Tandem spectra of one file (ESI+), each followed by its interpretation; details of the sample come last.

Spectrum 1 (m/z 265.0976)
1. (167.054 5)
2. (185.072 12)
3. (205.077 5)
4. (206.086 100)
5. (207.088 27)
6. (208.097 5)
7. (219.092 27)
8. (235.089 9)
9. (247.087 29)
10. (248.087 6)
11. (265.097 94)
Tentative composition C16H13N2O2+. This spectrum alone may not be enough to confirm it. It comes off at 4.0 min.

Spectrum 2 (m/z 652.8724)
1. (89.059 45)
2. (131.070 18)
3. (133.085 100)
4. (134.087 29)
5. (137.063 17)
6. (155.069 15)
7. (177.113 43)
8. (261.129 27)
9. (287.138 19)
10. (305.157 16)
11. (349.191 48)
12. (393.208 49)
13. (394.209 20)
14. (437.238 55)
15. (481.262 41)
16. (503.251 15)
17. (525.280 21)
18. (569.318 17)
Fragments with one fitting formula: 131.070 C6H11O3+, 89.059 C4H9O2+. Often a marker: 89.059 (polyethylene glycol unit); isomers are possible. No confident formula. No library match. It comes off at 4.4 min.

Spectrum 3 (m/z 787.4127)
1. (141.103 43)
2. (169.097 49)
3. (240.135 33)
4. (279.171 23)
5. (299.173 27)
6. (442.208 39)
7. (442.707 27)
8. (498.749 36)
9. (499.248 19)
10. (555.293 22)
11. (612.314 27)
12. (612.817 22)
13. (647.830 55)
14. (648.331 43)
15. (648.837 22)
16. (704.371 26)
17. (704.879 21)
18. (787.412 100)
No confident formula. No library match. It comes off at 4.3 min.

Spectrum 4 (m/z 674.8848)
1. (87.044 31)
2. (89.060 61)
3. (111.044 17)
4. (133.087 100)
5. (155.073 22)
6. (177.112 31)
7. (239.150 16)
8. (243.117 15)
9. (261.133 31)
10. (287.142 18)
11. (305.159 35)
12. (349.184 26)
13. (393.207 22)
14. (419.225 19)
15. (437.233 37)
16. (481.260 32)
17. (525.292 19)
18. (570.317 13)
Fragments with one fitting formula: 111.044 C6H7O2+, 89.060 C4H9O2+, 87.044 C4H7O2+. Often a marker: 89.060 (polyethylene glycol unit); isomers are possible. No confident formula. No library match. It comes off at 4.4 min.

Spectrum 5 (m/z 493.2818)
1. (112.112 5) <C7H14N+>
2. (119.049 7) <C8H7O+>
3. (129.138 9) <C7H17N2+>
4. (155.119 24) <C8H15N2O+>
5. (212.173 5)
6. (214.194 9)
7. (229.202 20) <C11H25N4O+>
8. (251.070 22) <C16H11O3+>
9. (252.076 6)
10. (265.086 80) <C17H13O3+>
11. (266.091 18)
12. (322.148 5)
13. (419.198 4) <C25H27N2O4+ (loss of C3H10N2)>
14. (450.237 5)
15. (464.253 13) <C27H34N3O4+ (loss of CH3N)>
16. (465.254 5)
17. (476.252 7)
18. (493.281 100) <precursor>
[M+H]+ of C28H36N4O4; a weak lead is O=C1C2c3cc(ccc3OC2c2ccc(O)cc2)C2CC(O)=NCCCN1CCCCNCCCN2 or something close to it. It comes off at 3.5 min.
Ranked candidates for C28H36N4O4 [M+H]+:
- O=C1C2c3cc(ccc3OC2c2ccc(O)cc2)C2CC(O)=NCCCN1CCCCNCCCN2: 35%
- O=C1CC2NCCCNCCCCN(CCCN1)C(=O)C=Cc1ccc(O)c(c1)Oc1ccc2cc1: 12%
- O=C1CC2NCCCNCCCCN(CCCN1)C(=O)C1c3c(cccc32)OC1c1ccc(O)cc1: 11%
- O=C1CC2NCCCCNCCCN(CCCN1)C(=O)C1c3cc2ccc3OC1c1ccc(O)cc1: 6%
- not listed: 36%

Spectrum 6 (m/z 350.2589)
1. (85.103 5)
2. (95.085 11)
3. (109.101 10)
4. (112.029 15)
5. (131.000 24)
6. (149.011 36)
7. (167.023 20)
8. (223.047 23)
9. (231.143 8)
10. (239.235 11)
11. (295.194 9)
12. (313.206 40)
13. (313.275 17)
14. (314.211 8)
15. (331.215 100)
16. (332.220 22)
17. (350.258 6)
Fragments with one fitting formula: 109.101 C8H13+, 95.085 C7H11+. No confident formula. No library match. It comes off at 8.5 min.

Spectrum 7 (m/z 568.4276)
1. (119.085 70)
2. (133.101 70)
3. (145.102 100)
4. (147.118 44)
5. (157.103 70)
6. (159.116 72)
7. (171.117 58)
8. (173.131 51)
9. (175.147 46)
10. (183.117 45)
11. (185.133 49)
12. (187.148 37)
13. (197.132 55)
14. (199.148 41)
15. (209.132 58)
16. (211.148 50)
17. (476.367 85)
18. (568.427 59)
Fragments with one fitting formula: 171.117 C13H15+, 119.085 C9H11+. No confident formula. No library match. It comes off at 9.7 min.

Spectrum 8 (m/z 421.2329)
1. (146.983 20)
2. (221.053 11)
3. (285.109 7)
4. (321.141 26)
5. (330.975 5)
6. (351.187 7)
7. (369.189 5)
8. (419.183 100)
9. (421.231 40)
Ion formula C18H39NaO7P+; adduct and structure open. A better scan would help confirm this. It comes off at 7.3 min.

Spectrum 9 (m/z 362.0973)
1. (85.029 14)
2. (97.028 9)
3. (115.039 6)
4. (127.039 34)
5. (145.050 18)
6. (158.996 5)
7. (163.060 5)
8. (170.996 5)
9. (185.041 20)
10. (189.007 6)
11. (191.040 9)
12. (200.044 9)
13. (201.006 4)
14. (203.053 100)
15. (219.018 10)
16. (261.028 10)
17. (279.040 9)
Fragments with one fitting formula: 145.050 C6H9O4+, 127.039 C6H7O3+, 115.039 C5H7O3+, 97.028 C5H5O2+, 85.029 C4H5O2+. No confident formula. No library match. It comes off at 0.4 min.

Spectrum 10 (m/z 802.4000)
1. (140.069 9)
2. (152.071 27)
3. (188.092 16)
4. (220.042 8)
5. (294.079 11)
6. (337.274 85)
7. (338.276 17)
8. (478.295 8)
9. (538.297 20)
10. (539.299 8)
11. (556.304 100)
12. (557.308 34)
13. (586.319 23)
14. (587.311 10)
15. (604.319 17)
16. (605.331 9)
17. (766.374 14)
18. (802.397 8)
Fragments with one fitting formula: 152.071 C8H10NO2+. No confident formula. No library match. It comes off at 6.5 min.

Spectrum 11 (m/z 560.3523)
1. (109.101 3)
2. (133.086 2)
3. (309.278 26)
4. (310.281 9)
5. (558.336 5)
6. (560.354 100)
Fragments with one fitting formula: 133.086 C6H13O3+, 109.101 C8H13+. No confident formula. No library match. It comes off at 8.8 min.

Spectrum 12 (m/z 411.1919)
1. (145.027 34)
2. (146.030 7)
3. (147.043 37) <C9H7O2+ coumaroyl acylium>
4. (148.046 5)
5. (149.059 4) <C9H9O2+>
6. (177.055 100) <C10H9O3+ feruloyl acylium>
7. (178.058 9)
8. (218.117 5)
9. (235.147 6)
10. (265.155 6) <C14H21N2O3+ (loss of C9H6O2)>
[M+H]+ of C23H26N2O5, probably COc1cc(C=CC(=O)NCCCCNC(=O)C=Cc2ccc(O)cc2)ccc1O. It comes off at 4.5 min.
Ranked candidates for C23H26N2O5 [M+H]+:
- COc1cc(C=CC(=O)NCCCCNC(=O)C=Cc2ccc(O)cc2)ccc1O: 72%
- Coumaroyl feruloylputrescine, COc1cc(C=CC(=O)N(CCCCN)C(=O)C=Cc2ccc(O)cc2)ccc1O: 4%
- not listed: 24%

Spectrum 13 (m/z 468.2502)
1. (145.028 25) <C9H5O2+>
2. (147.044 52) <C9H7O2+>
3. (148.048 6)
4. (177.055 100) <C10H9O3+>
5. (178.059 12)
6. (204.103 33) <C12H14NO2+>
7. (221.129 5) <C12H17N2O2+>
8. (234.113 37) <C13H16NO3+>
9. (235.118 6)
10. (251.139 6) <C13H19N2O3+>
11. (275.177 11)
12. (292.201 26) <C16H26N3O2+ (loss of C10H8O3)>
13. (293.207 6)
14. (304.202 5) <C17H26N3O2+ (loss of C9H8O3)>
15. (305.188 11)
16. (322.214 31) <C19H30O4+•>
17. (323.215 6)
18. (468.250 15) <precursor>
[M+H]+ of C26H33N3O5; a weak lead is COc1cc(C=CC(=O)NCCCCN(CCCN)C(=O)C=Cc2ccc(O)cc2)ccc1O or something close to it. Class: Cinnamic acids and derivatives. It comes off at 3.9 min.
Ranked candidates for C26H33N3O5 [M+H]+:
- COc1cc(C=CC(=O)NCCCCN(CCCN)C(=O)C=Cc2ccc(O)cc2)ccc1O: 12%
- COc1cc(C=CC(=O)NCCCCNCCCNC(=O)C=Cc2ccc(O)cc2)ccc1O: 11%
- COc1cc(C=CC(=O)N(CCCCN)CCCNC(=O)C=Cc2ccc(O)cc2)ccc1O: 10%
- COc1cc(C=CC(=O)NCCCNCCCCNC(=O)C=Cc2ccc(O)cc2)ccc1O: 5%
- not listed: 62%

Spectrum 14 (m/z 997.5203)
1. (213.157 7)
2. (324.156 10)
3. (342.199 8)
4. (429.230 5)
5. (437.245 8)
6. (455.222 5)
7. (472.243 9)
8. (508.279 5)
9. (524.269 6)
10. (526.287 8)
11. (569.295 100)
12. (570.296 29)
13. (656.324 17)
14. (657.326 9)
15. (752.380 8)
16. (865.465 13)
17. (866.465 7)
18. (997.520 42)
Tentative composition C42H74N10NaO16+. Another ion of the same compound would help confirm this. It comes off at 3.6 min.

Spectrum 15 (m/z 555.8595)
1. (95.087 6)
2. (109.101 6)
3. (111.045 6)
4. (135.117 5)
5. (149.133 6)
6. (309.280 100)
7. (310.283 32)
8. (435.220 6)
Fragments with one fitting formula: 135.117 C10H15+, 109.101 C8H13+. No confident formula. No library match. It comes off at 8.7 min.

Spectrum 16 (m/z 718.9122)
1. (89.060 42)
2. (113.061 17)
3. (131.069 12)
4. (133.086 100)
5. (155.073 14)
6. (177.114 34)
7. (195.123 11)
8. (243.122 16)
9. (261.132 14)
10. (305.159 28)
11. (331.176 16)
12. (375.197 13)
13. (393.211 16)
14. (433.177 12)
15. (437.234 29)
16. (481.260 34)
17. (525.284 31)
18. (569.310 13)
Fragments with one fitting formula: 133.086 C6H13O3+, 89.060 C4H9O2+. Often a marker: 133.086 (polyethylene glycol unit), 89.060 (polyethylene glycol unit); isomers are possible. No confident formula. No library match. It comes off at 4.5 min.

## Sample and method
Source given for the study: food metagenome
Mass spectrometer: maXis
Preparation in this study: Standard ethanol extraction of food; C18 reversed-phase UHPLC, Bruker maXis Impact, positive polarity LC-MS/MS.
Run details: extract: ethanol; method: C18 RP-UHPLC, maXis Impact, positive LC-MS/MS; material: Corn_flakes_NFS
Data set: GFOP - Food - Plate13 complex
Accession: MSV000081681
